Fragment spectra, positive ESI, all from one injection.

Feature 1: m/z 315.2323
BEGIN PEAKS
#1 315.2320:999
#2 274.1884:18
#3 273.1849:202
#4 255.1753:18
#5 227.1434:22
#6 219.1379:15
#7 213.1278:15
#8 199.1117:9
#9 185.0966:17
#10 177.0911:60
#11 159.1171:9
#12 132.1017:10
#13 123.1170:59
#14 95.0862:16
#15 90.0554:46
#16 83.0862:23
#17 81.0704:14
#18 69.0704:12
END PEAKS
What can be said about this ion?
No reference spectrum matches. No confident formula. Low-mass fragments fit 123.1170 C9H15+, 95.0862 C7H11+, 90.0554 C3H8NO2+, 83.0862 C6H11+, 81.0704 C6H9+, 69.0704 C5H9+. Retention 7.0 min.

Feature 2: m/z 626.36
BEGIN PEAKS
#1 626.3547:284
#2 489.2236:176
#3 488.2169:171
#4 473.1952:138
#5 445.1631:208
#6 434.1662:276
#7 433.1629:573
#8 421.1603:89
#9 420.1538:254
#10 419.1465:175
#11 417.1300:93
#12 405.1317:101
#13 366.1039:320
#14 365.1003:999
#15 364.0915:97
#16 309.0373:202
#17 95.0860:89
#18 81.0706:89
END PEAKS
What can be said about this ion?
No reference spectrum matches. No confident formula. Low-mass fragments fit 95.0860 C7H11+. Retention 7.4 min.

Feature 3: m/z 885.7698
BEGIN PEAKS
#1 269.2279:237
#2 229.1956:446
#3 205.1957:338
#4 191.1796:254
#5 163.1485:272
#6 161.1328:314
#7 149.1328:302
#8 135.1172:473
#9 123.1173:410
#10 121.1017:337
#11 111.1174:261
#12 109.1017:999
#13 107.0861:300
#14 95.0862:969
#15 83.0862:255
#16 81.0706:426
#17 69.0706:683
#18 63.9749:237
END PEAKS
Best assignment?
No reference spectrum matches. No confident formula. Low-mass fragments fit 163.1485 C12H19+, 161.1328 C12H17+, 149.1328 C11H17+, 135.1172 C10H15+, 123.1173 C9H15+, 111.1174 C8H15+, 109.1017 C8H13+, 107.0861 C8H11+, 95.0862 C7H11+, 83.0862 C6H11+. Retention 7.9 min.

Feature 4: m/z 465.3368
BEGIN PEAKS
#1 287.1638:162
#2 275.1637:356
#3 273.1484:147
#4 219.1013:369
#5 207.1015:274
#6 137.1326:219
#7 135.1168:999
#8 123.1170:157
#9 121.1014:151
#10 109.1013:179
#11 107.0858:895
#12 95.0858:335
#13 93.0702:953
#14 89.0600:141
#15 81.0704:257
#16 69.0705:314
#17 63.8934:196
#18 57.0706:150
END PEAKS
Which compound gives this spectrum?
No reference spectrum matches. No confident formula. Low-mass fragments fit 137.1326 C10H17+, 135.1168 C10H15+, 123.1170 C9H15+, 109.1013 C8H13+, 107.0858 C8H11+, 95.0858 C7H11+, 93.0702 C7H9+, 89.0600 C4H9O2+, 81.0704 C6H9+, 69.0705 C5H9+. Retention 7.2 min.

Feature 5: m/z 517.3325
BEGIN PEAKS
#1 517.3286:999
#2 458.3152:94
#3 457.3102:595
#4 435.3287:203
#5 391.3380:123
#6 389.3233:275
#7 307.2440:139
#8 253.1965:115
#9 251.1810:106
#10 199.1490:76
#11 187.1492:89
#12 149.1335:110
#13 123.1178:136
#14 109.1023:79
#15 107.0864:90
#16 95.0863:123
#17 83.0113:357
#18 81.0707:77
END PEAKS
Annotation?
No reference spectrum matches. No confident formula. Retention 8.1 min.

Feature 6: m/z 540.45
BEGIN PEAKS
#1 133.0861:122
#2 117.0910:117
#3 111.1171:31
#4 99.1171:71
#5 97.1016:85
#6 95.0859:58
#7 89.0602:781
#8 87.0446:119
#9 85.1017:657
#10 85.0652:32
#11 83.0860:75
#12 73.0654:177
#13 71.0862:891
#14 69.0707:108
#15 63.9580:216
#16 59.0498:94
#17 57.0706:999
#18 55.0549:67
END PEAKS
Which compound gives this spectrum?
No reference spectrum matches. No confident formula. Low-mass fragments fit 117.0910 C6H13O2+, 99.1171 C7H15+, 97.1016 C7H13+, 95.0859 C7H11+, 89.0602 C4H9O2+, 87.0446 C4H7O2+, 85.1017 C6H13+, 83.0860 C6H11+, 73.0654 C4H9O+, 71.0862 C5H11+, 59.0498 C3H7O+, 55.0549 C4H7+. Often a marker: 89.0602 (polyethylene glycol unit); isomers are possible. Retention 7.3 min.

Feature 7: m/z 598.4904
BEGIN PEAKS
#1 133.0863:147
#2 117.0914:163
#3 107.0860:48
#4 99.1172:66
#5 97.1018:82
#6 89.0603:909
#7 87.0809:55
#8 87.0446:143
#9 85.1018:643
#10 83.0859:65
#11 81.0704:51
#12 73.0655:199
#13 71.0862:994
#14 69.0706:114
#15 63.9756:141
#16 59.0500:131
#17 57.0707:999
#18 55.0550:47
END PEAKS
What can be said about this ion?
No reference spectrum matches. No confident formula. Low-mass fragments fit 117.0914 C6H13O2+, 99.1172 C7H15+, 97.1018 C7H13+, 89.0603 C4H9O2+, 87.0809 C5H11O+, 87.0446 C4H7O2+, 85.1018 C6H13+, 83.0859 C6H11+, 81.0704 C6H9+, 71.0862 C5H11+, 69.0706 C5H9+. Often a marker: 89.0603 (polyethylene glycol unit); isomers are possible. Retention 7.5 min.

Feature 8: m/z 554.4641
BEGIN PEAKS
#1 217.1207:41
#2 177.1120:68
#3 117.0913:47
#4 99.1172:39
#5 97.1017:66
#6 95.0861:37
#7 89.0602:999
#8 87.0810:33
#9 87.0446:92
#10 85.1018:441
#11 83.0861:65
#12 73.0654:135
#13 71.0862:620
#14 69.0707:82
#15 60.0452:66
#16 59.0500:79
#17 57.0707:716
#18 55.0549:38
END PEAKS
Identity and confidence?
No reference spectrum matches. No confident formula. Low-mass fragments fit 97.1017 C7H13+, 89.0602 C4H9O2+, 87.0446 C4H7O2+, 85.1018 C6H13+, 83.0861 C6H11+, 73.0654 C4H9O+, 71.0862 C5H11+. Often a marker: 89.0602 (polyethylene glycol unit); isomers are possible. Retention 7.5 min.

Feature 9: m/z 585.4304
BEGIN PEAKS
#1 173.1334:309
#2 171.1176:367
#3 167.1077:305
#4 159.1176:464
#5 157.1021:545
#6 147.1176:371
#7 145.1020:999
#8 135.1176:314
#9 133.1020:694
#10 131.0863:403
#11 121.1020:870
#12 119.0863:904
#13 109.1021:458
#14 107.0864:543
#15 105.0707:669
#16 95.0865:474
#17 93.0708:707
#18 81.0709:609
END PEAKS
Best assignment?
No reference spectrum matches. No confident formula. Low-mass fragments fit 173.1334 C13H17+, 171.1176 C13H15+, 159.1176 C12H15+, 147.1176 C11H15+, 145.1020 C11H13+, 135.1176 C10H15+, 131.0863 C10H11+. Retention 8.0 min.

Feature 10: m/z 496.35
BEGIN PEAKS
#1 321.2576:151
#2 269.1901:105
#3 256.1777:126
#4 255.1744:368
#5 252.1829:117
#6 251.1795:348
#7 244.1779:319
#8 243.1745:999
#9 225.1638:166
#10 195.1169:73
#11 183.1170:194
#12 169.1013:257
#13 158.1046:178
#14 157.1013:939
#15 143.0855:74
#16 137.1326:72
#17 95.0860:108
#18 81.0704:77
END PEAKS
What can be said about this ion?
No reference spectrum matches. No confident formula. Low-mass fragments fit 169.1013 C13H13+, 157.1013 C12H13+, 143.0855 C11H11+, 137.1326 C10H17+, 95.0860 C7H11+, 81.0704 C6H9+. Retention 8.1 min.

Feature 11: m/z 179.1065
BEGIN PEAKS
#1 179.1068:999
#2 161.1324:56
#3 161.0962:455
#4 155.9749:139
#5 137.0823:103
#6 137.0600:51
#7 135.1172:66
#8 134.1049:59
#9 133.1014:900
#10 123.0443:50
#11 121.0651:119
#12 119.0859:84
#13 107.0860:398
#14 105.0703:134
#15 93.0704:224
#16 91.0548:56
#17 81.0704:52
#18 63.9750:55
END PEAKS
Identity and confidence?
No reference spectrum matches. No confident formula. Low-mass fragments fit 137.0600 C8H9O2+, 135.1172 C10H15+, 123.0443 C7H7O2+, 121.0651 C8H9O+, 119.0859 C9H11+, 107.0860 C8H11+, 105.0703 C8H9+, 93.0704 C7H9+, 91.0548 C7H7+, 81.0704 C6H9+. Retention 7.7 min.

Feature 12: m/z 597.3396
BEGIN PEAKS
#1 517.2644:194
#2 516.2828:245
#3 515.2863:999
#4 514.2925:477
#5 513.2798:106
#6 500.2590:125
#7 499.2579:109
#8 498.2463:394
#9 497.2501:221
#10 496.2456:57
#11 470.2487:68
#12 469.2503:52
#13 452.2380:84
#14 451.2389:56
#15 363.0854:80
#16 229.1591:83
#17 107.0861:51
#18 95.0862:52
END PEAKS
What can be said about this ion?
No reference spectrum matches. No confident formula. Low-mass fragments fit 107.0861 C8H11+, 95.0862 C7H11+. Retention 7.6 min.

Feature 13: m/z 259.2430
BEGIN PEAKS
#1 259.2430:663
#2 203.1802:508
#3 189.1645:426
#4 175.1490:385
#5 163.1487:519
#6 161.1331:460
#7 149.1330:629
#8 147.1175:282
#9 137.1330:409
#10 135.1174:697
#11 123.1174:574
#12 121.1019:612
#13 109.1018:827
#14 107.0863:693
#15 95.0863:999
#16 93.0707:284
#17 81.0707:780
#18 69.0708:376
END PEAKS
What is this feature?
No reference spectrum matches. No confident formula. Low-mass fragments fit 163.1487 C12H19+, 161.1331 C12H17+, 149.1330 C11H17+, 147.1175 C11H15+, 137.1330 C10H17+, 135.1174 C10H15+, 123.1174 C9H15+, 109.1018 C8H13+, 107.0863 C8H11+. Retention 7.8 min.

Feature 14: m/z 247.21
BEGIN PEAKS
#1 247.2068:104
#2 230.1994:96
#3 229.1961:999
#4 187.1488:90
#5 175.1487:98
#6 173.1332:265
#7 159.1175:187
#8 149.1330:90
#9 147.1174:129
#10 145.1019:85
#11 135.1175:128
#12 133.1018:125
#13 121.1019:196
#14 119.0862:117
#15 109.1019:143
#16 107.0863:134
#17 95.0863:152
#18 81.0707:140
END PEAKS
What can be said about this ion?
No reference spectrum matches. No confident formula. Retention 7.8 min.

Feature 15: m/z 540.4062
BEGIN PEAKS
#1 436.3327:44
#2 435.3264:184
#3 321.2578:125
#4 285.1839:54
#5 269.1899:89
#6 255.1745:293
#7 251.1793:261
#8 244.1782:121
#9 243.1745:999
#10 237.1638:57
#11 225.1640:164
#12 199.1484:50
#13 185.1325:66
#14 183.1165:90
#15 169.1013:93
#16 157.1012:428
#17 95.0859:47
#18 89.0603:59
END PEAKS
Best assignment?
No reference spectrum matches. No confident formula. Low-mass fragments fit 169.1013 C13H13+, 157.1012 C12H13+, 89.0603 C4H9O2+. Retention 8.1 min.

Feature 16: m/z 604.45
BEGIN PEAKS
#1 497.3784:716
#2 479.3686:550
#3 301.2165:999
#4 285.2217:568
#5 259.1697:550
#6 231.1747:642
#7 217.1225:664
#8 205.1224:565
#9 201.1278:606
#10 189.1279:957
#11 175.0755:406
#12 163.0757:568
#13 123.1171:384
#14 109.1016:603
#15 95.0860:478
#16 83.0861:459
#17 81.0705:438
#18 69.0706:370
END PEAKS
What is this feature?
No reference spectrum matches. No confident formula. Low-mass fragments fit 123.1171 C9H15+, 109.1016 C8H13+, 95.0860 C7H11+, 83.0861 C6H11+, 81.0705 C6H9+, 69.0706 C5H9+. Retention 7.9 min.

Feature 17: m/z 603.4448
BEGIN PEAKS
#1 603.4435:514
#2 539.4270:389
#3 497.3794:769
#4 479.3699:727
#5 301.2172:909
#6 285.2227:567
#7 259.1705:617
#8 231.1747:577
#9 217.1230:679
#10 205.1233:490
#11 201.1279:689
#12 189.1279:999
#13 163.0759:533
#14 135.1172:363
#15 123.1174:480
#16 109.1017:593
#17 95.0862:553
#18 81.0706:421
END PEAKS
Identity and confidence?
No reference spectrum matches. No confident formula. Low-mass fragments fit 135.1172 C10H15+, 123.1174 C9H15+, 109.1017 C8H13+, 95.0862 C7H11+, 81.0706 C6H9+. Retention 7.9 min.

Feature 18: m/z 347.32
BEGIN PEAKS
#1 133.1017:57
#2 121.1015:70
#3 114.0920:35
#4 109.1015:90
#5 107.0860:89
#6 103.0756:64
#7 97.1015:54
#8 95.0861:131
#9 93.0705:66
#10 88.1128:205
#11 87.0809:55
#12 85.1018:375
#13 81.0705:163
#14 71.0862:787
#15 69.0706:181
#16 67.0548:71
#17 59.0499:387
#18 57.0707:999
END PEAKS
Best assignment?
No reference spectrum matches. No confident formula. Low-mass fragments fit 109.1015 C8H13+, 107.0860 C8H11+, 103.0756 C5H11O2+, 97.1015 C7H13+, 95.0861 C7H11+, 93.0705 C7H9+, 87.0809 C5H11O+, 85.1018 C6H13+, 81.0705 C6H9+, 71.0862 C5H11+, 67.0548 C5H7+. Retention 7.4 min.

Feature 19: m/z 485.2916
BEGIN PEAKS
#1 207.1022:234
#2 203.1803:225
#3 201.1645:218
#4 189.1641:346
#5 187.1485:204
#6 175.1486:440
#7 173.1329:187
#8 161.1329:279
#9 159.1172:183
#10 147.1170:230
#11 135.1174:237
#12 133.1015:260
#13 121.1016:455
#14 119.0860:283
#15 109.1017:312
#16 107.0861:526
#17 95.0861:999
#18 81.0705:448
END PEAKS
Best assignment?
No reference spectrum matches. No confident formula. Low-mass fragments fit 173.1329 C13H17+, 161.1329 C12H17+, 159.1172 C12H15+, 147.1170 C11H15+, 135.1174 C10H15+, 119.0860 C9H11+, 109.1017 C8H13+, 107.0861 C8H11+, 95.0861 C7H11+, 81.0705 C6H9+. Retention 7.2 min.

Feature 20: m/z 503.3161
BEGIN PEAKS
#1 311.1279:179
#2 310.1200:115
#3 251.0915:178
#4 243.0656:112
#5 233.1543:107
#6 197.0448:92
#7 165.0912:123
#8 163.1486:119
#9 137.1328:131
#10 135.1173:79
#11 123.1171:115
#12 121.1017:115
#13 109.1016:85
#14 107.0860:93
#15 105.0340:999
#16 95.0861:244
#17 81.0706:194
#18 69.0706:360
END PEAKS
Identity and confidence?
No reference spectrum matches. No confident formula. Low-mass fragments fit 163.1486 C12H19+, 137.1328 C10H17+, 135.1173 C10H15+, 123.1171 C9H15+, 109.1016 C8H13+, 107.0860 C8H11+, 95.0861 C7H11+, 81.0706 C6H9+. Retention 7.4 min.

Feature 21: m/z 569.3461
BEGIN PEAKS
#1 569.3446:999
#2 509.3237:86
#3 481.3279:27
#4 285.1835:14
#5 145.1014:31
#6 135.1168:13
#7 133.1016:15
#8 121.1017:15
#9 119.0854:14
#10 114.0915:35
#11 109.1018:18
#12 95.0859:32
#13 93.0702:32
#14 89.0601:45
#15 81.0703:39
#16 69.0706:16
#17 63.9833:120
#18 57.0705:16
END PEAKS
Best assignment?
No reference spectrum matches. No confident formula. Low-mass fragments fit 145.1014 C11H13+, 135.1168 C10H15+, 119.0854 C9H11+, 114.0915 C6H12NO+, 109.1018 C8H13+, 95.0859 C7H11+, 93.0702 C7H9+, 89.0601 C4H9O2+, 81.0703 C6H9+, 57.0705 C4H9+. Often a marker: 89.0601 (polyethylene glycol unit); isomers are possible. Retention 6.9 min.

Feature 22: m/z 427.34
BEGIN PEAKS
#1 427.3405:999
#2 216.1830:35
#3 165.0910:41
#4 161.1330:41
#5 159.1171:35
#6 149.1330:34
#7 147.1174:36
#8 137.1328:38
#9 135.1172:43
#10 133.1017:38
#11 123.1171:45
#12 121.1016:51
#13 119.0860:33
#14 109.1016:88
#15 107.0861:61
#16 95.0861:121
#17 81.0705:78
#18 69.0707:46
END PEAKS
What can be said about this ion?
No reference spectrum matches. No confident formula. Low-mass fragments fit 161.1330 C12H17+, 159.1171 C12H15+, 149.1330 C11H17+, 147.1174 C11H15+, 137.1328 C10H17+, 135.1172 C10H15+, 123.1171 C9H15+, 119.0860 C9H11+, 109.1016 C8H13+, 107.0861 C8H11+, 95.0861 C7H11+, 81.0705 C6H9+. Retention 7.7 min.

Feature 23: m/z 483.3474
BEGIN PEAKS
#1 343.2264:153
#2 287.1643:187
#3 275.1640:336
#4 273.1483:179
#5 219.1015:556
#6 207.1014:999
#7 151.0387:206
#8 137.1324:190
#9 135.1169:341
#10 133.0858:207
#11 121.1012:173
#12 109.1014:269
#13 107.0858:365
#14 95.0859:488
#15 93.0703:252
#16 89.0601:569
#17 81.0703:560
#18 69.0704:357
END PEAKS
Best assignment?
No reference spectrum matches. No confident formula. Low-mass fragments fit 137.1324 C10H17+, 135.1169 C10H15+, 109.1014 C8H13+, 107.0858 C8H11+, 95.0859 C7H11+, 93.0703 C7H9+, 89.0601 C4H9O2+, 81.0703 C6H9+, 69.0704 C5H9+. Often a marker: 89.0601 (polyethylene glycol unit); isomers are possible. Retention 7.2 min.

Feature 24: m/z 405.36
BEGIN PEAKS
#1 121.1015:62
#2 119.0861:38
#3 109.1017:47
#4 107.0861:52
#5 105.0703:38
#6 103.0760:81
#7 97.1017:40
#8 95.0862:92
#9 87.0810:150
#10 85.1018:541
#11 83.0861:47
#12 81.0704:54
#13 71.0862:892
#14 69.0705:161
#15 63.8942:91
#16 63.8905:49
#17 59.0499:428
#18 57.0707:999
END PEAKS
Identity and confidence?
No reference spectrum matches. No confident formula. Low-mass fragments fit 107.0861 C8H11+, 103.0760 C5H11O2+, 95.0862 C7H11+, 87.0810 C5H11O+, 85.1018 C6H13+, 81.0704 C6H9+, 71.0862 C5H11+, 69.0705 C5H9+. Retention 7.7 min.

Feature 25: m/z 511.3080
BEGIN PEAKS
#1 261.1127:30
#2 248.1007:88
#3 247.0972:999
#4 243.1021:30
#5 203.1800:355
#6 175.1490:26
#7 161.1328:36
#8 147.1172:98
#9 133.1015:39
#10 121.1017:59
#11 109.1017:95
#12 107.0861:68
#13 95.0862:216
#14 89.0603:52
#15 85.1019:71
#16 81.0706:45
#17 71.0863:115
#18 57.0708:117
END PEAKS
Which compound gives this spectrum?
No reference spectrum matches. No confident formula. Low-mass fragments fit 147.1172 C11H15+, 109.1017 C8H13+, 107.0861 C8H11+, 95.0862 C7H11+, 89.0603 C4H9O2+. Retention 7.6 min.

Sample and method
Sample origin: Euphorbiaceae
Acquired on: Q-Exactive Plus
Preparation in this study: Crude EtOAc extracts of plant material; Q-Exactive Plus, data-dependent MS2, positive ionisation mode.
Setting: New Caledonia
Extract: ethyl acetate
Material: plant crude extract
Method: Q-Exactive Plus, ddMS2, positive mode
Dataset: New Caledonian Euphorbiaceae part1
Keywords: euphorbiaceae, new-caledonia
